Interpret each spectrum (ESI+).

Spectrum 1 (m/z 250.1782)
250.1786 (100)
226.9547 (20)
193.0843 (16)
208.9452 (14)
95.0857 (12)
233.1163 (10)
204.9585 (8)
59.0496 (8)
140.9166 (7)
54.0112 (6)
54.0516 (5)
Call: The ion is C13H25NNaO2+. This ion alone may not settle the call. Observed at 4.5 min.

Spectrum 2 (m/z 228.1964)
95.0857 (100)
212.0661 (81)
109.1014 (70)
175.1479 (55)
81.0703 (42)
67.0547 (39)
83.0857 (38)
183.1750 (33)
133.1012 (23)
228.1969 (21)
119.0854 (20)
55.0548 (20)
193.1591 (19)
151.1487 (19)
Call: Ion C13H26NO2+, likely [M+NH4]+ of C13H22O2; structure open. Observed at 4.5 min.
Assigned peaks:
228.1969: C13H26NO2+ precursor
193.1591: C13H21O+ (loss of H2O + NH3)
183.1750: C12H23O+ (loss of CH3NO)
175.1479: C13H19+ (loss of 2 H2O + NH3)
151.1487: C11H19+ (loss of C2H7NO2)
133.1012: C10H13+ (loss of C3H13NO2)
119.0854: C9H11+ (loss of C4H15NO2)
109.1014: C8H13+ (loss of C5H13NO2)
95.0857: C7H11+ (loss of C6H15NO2)
83.0857: C6H11+ (loss of C7H15NO2)
81.0703: C6H9+ (loss of C7H17NO2)
67.0547: C5H7+ (loss of C8H19NO2)
55.0548: C4H7+ (loss of C9H19NO2)

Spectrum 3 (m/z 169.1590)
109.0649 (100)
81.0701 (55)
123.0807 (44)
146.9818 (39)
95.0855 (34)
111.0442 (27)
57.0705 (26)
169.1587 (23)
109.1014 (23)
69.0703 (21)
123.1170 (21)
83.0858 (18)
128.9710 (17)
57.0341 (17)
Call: Ion C11H21O+, likely [M+H]+ of C11H20O; structure open. Observed at 4.5 min.
Assigned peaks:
169.1587: C11H21O+ precursor
123.1170: C9H15+ (loss of C2H6O)
109.1014: C8H13+ (loss of C3H8O)
95.0855: C7H11+ (loss of C4H10O)
83.0858: C6H11+ (loss of C5H10O)
81.0701: C6H9+ (loss of C5H12O)
69.0703: C5H9+ (loss of C6H12O)
57.0705: C4H9+ (loss of C7H12O)
57.0341: C3H5O+ (loss of C8H16)
Ranked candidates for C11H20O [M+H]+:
10-Undecenal, C=CCCCCCCCCC=O 0.10
4,8-Dimethylnona-3,7-dien-2-ol, CC(C)=CCCC(C)=CC(C)O 0.09
[2-methyl-2-(4-methylpent-3-enyl)cyclopropyl]methanol, CC(C)=CCCC1(C)CC1CO 0.05
2-Methylisoborneol, CC1(O)CC2CCC1(C)C2(C)C 0.04
not listed 0.72

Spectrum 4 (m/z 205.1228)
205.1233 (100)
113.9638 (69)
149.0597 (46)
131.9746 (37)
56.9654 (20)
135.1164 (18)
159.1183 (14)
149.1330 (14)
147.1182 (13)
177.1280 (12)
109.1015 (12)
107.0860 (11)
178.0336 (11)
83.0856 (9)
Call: Tentative composition C13H17O2+. Observed at 4.5 min.

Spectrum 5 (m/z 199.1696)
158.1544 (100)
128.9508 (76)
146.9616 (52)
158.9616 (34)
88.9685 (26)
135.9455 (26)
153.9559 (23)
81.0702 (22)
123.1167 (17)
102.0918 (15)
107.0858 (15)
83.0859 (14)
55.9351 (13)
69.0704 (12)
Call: Ion C12H23O2+, likely [M+H]+ of C12H22O2; structure open. Much of the strong signal is not assigned to this ion. Observed at 4.6 min.

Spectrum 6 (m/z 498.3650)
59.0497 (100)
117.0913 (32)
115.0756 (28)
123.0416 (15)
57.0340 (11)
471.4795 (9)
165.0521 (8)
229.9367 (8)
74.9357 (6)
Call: Ion C24H52NO9+, likely [M+NH4]+ of C24H48O9; structure open. Observed at 4.7 min.
Assigned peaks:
117.0913: C6H13O2+
115.0756: C6H11O2+
59.0497: C3H7O+
57.0340: C3H5O+

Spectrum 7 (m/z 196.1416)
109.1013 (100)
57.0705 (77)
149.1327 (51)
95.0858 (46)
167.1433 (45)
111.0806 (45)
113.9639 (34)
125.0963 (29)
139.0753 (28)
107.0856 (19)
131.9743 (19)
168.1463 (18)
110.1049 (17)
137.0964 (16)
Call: The ion is C12H19O2+. The selected precursor is its M+1 isotope peak. Observed at 4.7 min.

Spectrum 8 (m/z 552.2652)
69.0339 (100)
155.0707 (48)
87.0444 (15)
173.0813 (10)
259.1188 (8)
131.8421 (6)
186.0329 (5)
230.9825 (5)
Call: Likely CC(O)CC(=O)OC(C)CC(=O)OC(C)CC(=O)OC(C)CC(=O)OC(C)CC(=O)OC(C)CC(=O)O (C24H38O13, [M+NH4]+). Observed at 4.7 min.
Assigned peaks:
259.1188: C12H19O6+
173.0813: C8H13O4+
155.0707: C8H11O3+
87.0444: C4H7O2+
69.0339: C4H5O+
Ranked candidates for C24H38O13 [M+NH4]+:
CC(O)CC(=O)OC(C)CC(=O)OC(C)CC(=O)OC(C)CC(=O)OC(C)CC(=O)OC(C)CC(=O)O 0.78
not listed 0.22

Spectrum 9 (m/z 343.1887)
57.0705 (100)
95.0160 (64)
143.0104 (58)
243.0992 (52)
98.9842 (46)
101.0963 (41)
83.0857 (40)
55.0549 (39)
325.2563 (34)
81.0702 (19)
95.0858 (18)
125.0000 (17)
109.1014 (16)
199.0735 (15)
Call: Tentative composition C14H32O7P+. Observed at 4.7 min.
Assigned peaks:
243.0992: C8H20O6P+ (loss of C6H12O)
199.0735: C6H16O5P+ (loss of C8H16O2)
143.0104: C2H8O5P+
125.0000: C2H6O4P+
109.1014: C8H13+
101.0963: C6H13O+
98.9842: H4O4P+
95.0858: C7H11+
83.0857: C6H11+
81.0702: C6H9+
57.0705: C4H9+
55.0549: C4H7+
Ranked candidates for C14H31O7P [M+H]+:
bis(2-butoxyethyl) 2-hydroxyethyl phosphate, CCCCOCCOP(=O)(OCCO)OCCOCCCC 0.30
CCCCOCCOCCOP(=O)(O)OCCOCCCC (in silico) 0.03
not listed 0.67

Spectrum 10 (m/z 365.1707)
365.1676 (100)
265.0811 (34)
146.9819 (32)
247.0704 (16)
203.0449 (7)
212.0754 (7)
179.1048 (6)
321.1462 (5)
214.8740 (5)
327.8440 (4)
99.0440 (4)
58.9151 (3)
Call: Ranked ion formulas (unconfirmed): C14H31NaO7P+ (score 0.65, explains 75%). If right, neutral C14H31O7P, [M+Na]+. Assuming C14H31NaO7P+: fragment formulas: 265.0811 C8H19NaO6P+, 247.0704 C8H17NaO5P+, 203.0449 C6H13NaO4P+, 146.9819 C2H5NaO4P+, 99.0440 C5H7O2+. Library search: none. Observed at 4.7 min.

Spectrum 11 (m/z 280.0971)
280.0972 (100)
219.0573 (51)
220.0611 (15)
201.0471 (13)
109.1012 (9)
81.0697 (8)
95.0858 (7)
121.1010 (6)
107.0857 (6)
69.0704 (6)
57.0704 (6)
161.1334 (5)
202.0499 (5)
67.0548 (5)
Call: Low-mass fragments fit 95.0858 C7H11+, 81.0697 C6H9+, 69.0704 C5H9+, 67.0548 C5H7+, 57.0704 C4H9+. No confident formula. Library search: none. Observed at 4.8 min.

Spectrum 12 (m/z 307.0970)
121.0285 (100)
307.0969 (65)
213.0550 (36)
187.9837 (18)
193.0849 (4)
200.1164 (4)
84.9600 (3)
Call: Ion C19H15O4+, likely [M+H]+ of C19H14O4; structure open. Observed at 4.8 min.
Assigned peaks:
307.0969: C19H15O4+ precursor
213.0550: C13H9O3+ (loss of C6H6O)
121.0285: C7H5O2+ (loss of C12H10O2)
Ranked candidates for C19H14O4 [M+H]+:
Cc1ccc2occ(C=CC(=O)c3ccccc3O)c(=O)c2c1 0.42
not listed 0.58

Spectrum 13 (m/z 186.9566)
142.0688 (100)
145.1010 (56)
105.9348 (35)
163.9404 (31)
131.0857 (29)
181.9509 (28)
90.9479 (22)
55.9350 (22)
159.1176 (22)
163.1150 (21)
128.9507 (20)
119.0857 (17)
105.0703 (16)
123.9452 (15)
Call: No confident formula. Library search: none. Observed at 4.9 min.

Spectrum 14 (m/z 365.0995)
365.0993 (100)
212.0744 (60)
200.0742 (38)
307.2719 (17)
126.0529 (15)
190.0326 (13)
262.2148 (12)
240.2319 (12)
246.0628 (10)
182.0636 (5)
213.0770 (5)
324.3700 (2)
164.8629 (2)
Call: Tentative composition C17H21N2O3S2+. Observed at 5.0 min.
Assigned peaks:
365.0993: C17H21N2O3S2+ precursor
246.0628: C10H16NO2S2+ (loss of C7H5NO)
212.0744: C10H14NO2S+ (loss of C7H7NOS)
200.0742: C9H14NO2S+ (loss of C8H7NOS)
190.0326: C10H8NOS+ (loss of C7H13NO2S)
182.0636: C9H12NOS+ (loss of C8H9NO2S)

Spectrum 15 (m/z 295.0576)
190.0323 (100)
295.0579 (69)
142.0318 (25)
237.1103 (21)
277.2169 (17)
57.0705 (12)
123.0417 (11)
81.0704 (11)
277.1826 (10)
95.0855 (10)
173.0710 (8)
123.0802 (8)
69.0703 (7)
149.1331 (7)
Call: Tentative composition C13H15N2O2S2+. The call may need more than this one scan. Observed at 5.0 min.
Assigned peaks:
295.0579: C13H15N2O2S2+ precursor
190.0323: C10H8NOS+ (loss of C3H7NOS)
173.0710: C10H9N2O+ (loss of C3H6OS2)
142.0318: C6H8NOS+ (loss of C7H7NOS)
123.0802: C8H11O+ (loss of C5H4N2OS2)
95.0855: C7H11+ (loss of C6H4N2O2S2)
81.0704: C6H9+
69.0703: C5H9+
57.0705: C4H9+

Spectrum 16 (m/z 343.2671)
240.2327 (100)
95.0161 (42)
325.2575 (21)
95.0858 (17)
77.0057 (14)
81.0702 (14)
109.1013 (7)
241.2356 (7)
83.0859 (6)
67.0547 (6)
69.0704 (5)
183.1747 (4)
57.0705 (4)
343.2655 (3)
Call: Neutral losses: H2O to 325.2575. Low-mass fragments fit 109.1013 C8H13+, 95.0858 C7H11+, 83.0859 C6H11+, 81.0702 C6H9+, 69.0704 C5H9+, 67.0547 C5H7+. No confident formula. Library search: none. Observed at 5.0 min.

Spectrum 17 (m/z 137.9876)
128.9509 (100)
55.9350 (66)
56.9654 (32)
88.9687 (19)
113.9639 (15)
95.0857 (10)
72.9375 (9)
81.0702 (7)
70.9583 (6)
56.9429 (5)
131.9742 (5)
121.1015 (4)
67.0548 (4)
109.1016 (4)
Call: Reads as inorganic or metal-containing ion. Observed at 5.0 min.

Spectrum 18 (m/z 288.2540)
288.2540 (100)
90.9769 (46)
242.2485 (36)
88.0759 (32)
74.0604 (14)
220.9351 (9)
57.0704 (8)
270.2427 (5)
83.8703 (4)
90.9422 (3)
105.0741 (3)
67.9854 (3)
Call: The ion is C16H34NO3+. Likely class: Carboxylic acids and derivatives. Observed at 5.0 min.
Assigned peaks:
288.2540: C16H34NO3+ precursor
270.2427: C16H32NO2+ (loss of H2O)
242.2485: C15H32NO+ (loss of CH2O2)
88.0759: C4H10NO+
74.0604: C3H8NO+
57.0704: C4H9+

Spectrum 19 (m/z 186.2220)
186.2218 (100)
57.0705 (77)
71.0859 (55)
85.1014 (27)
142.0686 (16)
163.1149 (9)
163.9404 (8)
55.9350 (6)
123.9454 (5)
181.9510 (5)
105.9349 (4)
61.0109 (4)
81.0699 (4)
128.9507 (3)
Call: Tentative composition C12H28N+. The call may need more than this one scan. Observed at 5.1 min.
Assigned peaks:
186.2218: C12H28N+ precursor
85.1014: C6H13+ (loss of C6H15N)
71.0859: C5H11+ (loss of C7H17N)
57.0705: C4H9+ (loss of C8H19N)

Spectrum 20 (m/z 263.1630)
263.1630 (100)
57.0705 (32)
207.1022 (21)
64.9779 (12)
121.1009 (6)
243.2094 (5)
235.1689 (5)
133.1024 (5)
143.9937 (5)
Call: Tentative composition C14H24NaO3+. This ion alone may not settle the call. Observed at 5.1 min.

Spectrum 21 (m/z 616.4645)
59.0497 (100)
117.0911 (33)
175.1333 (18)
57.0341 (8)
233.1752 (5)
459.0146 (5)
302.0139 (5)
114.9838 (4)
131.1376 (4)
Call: Likely PPG (10), CC(O)COC(C)COC(C)COC(C)COC(C)COC(C)COC(C)COC(C)COC(C)COC(C)CO (C30H62O11, [M+NH4]+). Observed at 5.2 min.
Assigned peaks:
233.1752: C12H25O4+
175.1333: C9H19O3+
117.0911: C6H13O2+
59.0497: C3H7O+
57.0341: C3H5O+
Ranked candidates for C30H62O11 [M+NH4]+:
PPG (10), CC(O)COC(C)COC(C)COC(C)COC(C)COC(C)COC(C)COC(C)COC(C)COC(C)CO 0.81
CC(O)COC(C)COC(C)COC(C)COC(C)COCC(C)OCC(C)OCC(C)OCC(C)OCC(C)O 0.06
not listed 0.13

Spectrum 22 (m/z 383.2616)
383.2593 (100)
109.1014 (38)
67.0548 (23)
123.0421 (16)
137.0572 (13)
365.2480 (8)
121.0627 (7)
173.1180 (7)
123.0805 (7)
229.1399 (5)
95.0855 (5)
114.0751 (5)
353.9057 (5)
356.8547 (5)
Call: Low-mass fragments fit 173.1180 C9H17O3+, 123.0805 C8H11O+, 109.1014 C8H13+, 95.0855 C7H11+, 67.0548 C5H7+. No confident formula. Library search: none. Observed at 5.3 min.

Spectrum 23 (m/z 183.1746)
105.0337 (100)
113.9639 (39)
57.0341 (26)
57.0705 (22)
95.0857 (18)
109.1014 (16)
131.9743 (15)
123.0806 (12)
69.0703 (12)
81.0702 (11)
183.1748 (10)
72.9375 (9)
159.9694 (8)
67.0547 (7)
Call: Ion C12H23O+, likely [M+H]+ of C12H22O; structure open. Much of the strong signal is not assigned to this ion. Observed at 5.3 min.

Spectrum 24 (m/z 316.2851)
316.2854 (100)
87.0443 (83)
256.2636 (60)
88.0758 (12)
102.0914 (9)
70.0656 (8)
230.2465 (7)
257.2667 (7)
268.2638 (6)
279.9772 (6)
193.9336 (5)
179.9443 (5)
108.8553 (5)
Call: [M+H]+ of C18H37NO3; a weak lead is 2-[dodecyl(2-hydroxyethyl)amino]ethyl acetate, CCCCCCCCCCCCN(CCO)CCOC(C)=O or something close to it. Observed at 5.4 min.
Assigned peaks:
316.2854: C18H38NO3+ precursor
268.2638: C17H34NO+ (loss of CH4O2)
256.2636: C16H34NO+ (loss of C2H4O2)
102.0914: C5H12NO+
88.0758: C4H10NO+
87.0443: C4H7O2+
70.0656: C4H8N+
Ranked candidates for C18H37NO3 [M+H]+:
2-[dodecyl(2-hydroxyethyl)amino]ethyl acetate, CCCCCCCCCCCCN(CCO)CCOC(C)=O 0.58
not listed 0.42

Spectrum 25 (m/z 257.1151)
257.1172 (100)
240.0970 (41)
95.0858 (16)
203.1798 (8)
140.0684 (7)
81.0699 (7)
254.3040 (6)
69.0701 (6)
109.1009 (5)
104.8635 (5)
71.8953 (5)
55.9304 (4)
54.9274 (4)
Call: Low-mass fragments fit 109.1009 C8H13+, 95.0858 C7H11+, 81.0699 C6H9+, 69.0701 C5H9+. No confident formula. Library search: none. Observed at 5.4 min.

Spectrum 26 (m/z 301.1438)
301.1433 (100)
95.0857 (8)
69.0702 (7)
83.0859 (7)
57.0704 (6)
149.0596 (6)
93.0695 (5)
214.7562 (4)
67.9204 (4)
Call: Tentative composition C18H21O4+. Observed at 5.4 min.
Assigned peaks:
301.1433: C18H21O4+ precursor
149.0596: C9H9O2+ (loss of C9H12O2)
95.0857: C7H11+
93.0695: C7H9+
83.0859: C6H11+
69.0702: C5H9+
57.0704: C4H9+

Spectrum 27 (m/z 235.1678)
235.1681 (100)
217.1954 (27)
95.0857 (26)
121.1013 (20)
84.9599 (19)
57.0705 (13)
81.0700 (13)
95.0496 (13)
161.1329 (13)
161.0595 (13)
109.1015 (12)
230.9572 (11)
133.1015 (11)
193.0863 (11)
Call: Low-mass fragments fit 161.1329 C12H17+, 133.1015 C10H13+, 121.1013 C9H13+, 109.1015 C8H13+, 95.0857 C7H11+, 95.0496 C6H7O+, 81.0700 C6H9+. No confident formula. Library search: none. Observed at 5.5 min.

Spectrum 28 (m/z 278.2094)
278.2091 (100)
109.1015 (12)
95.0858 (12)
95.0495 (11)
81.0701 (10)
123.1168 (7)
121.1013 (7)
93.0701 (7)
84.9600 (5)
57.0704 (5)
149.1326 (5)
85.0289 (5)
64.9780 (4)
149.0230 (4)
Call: Low-mass fragments fit 123.1168 C9H15+, 109.1015 C8H13+, 95.0858 C7H11+, 85.0289 C4H5O2+, 81.0701 C6H9+. No confident formula. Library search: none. Observed at 5.5 min.

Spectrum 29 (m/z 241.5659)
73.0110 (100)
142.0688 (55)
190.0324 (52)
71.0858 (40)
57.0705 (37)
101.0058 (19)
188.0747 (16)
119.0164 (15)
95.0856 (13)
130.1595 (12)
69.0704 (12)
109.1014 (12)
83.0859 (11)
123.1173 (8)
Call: No confident formula. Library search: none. Observed at 5.5 min.

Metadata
Instrument: Q Exactive
Study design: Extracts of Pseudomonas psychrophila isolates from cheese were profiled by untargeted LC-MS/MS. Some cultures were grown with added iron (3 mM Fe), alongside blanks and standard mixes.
Method: C18 RP, positive, Q Exactive
Run type: blank
Dataset: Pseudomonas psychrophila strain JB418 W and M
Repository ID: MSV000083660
